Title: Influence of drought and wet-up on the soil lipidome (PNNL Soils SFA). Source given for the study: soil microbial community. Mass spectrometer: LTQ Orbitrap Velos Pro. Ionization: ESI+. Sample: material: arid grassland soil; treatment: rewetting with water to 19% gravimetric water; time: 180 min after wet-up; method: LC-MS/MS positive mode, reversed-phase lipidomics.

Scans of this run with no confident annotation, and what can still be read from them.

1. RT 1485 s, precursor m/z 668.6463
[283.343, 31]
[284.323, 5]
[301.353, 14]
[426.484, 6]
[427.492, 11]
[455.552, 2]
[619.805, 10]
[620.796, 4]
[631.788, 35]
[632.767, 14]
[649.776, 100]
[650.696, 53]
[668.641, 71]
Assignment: Reads as inorganic or metal-containing ion. Confidence 0.65.

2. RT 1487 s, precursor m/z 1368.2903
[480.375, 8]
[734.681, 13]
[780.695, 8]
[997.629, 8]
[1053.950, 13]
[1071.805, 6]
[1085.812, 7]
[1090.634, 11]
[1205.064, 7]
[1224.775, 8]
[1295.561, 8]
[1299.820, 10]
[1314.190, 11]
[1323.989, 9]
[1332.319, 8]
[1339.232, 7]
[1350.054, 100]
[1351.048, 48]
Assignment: Best ion formula, uncertain: C84H171N2O10+. This ion alone may not settle the call. Much of the strong signal is not assigned to this ion.

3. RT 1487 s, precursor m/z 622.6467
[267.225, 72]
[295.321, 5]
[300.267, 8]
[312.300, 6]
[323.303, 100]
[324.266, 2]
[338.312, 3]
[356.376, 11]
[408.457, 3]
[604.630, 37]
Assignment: Best ion formula, uncertain: C41H84NO2+. A better scan would help confirm this. Much of the strong signal is not assigned to this ion.
